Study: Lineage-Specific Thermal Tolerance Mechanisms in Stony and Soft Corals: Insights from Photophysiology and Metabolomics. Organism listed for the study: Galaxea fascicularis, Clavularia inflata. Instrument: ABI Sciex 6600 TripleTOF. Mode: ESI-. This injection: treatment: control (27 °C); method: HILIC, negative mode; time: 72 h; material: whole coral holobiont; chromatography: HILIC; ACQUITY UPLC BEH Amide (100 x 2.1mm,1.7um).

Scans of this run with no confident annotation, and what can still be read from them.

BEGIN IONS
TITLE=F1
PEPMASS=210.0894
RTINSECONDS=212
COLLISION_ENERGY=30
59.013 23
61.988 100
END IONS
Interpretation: Tentative composition C9H12N3O3-. The spectrum may be mixed.

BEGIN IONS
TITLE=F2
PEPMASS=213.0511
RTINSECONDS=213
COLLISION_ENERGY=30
42.000 100 CNO-
59.016 20
134.918 45
END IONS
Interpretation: Tentative composition C8H9N2O5-. This ion alone may not settle the call.

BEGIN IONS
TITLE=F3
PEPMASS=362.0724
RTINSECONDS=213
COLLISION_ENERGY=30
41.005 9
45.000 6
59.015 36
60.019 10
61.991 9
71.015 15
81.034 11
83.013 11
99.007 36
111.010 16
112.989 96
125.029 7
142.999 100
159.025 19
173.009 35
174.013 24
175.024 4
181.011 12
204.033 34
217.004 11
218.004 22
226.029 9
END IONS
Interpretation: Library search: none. No formula scored well. Small ions: 71.015 C3H3O2-, 59.015 C2H3O2-, 41.005 C2HO-.

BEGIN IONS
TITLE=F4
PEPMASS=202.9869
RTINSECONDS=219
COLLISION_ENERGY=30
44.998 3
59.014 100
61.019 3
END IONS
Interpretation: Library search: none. Formula candidates: C3H9O6P2- (score 0.46, explains 75%). Small ions: 59.014 C2H3O2-. The spectrum may be mixed.

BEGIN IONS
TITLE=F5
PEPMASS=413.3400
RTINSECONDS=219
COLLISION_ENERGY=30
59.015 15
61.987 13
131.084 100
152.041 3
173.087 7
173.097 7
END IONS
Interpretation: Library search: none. Formula candidates: C23H45N2O4- (score 0.18, explains 93%). Small ions: 59.015 C2H3O2-.

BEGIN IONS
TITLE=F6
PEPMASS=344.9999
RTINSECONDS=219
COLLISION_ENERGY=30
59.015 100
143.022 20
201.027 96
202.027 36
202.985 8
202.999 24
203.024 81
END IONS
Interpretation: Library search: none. Formula candidates: C15H9N2O4S2- (score 0.43, explains 100%). Small ions: 59.015 C2H3O2-. The spectrum may be mixed.

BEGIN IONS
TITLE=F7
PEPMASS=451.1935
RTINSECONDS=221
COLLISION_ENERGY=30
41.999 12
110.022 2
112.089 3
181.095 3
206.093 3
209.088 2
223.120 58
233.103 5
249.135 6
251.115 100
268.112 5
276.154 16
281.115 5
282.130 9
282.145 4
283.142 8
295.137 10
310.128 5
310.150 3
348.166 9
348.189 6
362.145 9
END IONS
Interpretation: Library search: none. Formula candidates: C18H31N2O11- (score 0.10, explains 96%).

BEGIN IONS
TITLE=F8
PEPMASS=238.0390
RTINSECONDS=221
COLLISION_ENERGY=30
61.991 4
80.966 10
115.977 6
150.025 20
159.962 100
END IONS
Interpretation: Reads as inorganic or metal-containing ion.

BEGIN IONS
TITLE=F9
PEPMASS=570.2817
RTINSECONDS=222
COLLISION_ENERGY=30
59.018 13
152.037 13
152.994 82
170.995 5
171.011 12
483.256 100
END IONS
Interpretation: Composition C28H45NO9P-; not identified further. This scan alone may not settle the call.

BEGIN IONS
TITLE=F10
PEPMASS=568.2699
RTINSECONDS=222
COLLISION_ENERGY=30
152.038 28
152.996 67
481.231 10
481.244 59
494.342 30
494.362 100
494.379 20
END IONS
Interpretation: Composition C28H43NO9P-; not identified further. This scan alone may not settle the call. Some main peaks are unassigned, so the spectrum may be mixed.

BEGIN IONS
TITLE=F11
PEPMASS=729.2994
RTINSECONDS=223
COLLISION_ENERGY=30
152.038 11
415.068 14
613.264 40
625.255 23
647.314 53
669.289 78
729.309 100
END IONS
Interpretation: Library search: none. Formula candidates: C40H45N2O11- (score 0.21, explains 100%).

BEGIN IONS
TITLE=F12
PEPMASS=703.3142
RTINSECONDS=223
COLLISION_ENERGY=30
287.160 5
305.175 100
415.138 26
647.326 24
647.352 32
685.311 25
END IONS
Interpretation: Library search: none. Formula candidates: C41H46F3N2O3S- (score 0.20, explains 100%). Losses from the precursor: H2O to 685.311.

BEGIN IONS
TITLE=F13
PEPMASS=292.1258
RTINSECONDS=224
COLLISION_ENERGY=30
61.988 100
152.035 15 C7H6NO3-
188.038 8
END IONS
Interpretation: Tentative composition C9H18N5O6-.

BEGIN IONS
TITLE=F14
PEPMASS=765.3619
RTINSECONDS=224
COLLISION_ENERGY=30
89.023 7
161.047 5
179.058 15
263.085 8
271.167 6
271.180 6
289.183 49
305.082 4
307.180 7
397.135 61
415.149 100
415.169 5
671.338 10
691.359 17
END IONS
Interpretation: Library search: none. No formula scored well. Losses from the precursor: C2H2O3 to 691.359. Small ions: 89.023 C3H5O3-.

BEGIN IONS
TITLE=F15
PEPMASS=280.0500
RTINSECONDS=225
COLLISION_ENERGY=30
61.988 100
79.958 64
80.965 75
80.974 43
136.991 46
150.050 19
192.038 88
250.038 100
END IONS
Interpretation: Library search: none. No formula scored well. Losses from the precursor: CH2O to 250.038.

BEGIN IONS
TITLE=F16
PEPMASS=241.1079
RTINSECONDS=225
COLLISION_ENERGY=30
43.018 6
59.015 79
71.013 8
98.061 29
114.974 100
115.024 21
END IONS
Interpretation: Tentative composition C12H17O5-. This scan alone may not settle the call. Some main peaks are unassigned, so the spectrum may be mixed. The spectrum may be mixed.

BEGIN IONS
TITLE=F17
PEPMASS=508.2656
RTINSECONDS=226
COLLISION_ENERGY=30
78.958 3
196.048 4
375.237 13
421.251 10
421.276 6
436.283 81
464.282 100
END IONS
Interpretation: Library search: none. Formula candidates: C23H43NO9P- (score 0.58, explains 100%). If right, neutral C23H44NO9P, [M-H]-.

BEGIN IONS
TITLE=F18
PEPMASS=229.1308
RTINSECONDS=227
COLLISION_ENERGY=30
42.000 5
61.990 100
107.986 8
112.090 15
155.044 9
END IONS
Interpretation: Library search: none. Formula candidates: C9H17N4O3- (score 0.61, explains 86%).

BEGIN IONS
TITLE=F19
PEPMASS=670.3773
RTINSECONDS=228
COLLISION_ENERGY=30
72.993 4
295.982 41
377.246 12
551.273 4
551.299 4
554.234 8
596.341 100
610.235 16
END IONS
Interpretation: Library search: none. Formula candidates: C34H56NO12- (score 0.27, explains 88%). The spectrum may be mixed.

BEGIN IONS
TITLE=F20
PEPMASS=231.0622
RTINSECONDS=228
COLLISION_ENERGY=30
41.999 100 CNO-
128.038 4
END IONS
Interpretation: Tentative composition C8H11N2O6-.

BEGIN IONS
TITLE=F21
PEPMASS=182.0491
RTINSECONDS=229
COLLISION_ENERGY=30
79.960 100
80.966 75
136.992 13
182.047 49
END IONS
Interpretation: Likely formula C5H13NO4S ([M-H]-, ion C5H12NO4S-).

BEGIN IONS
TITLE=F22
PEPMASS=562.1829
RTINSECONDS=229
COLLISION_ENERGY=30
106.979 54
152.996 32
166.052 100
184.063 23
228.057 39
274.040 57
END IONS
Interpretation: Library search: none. Formula candidates: C27H33NO10P- (score 0.18, explains 100%).
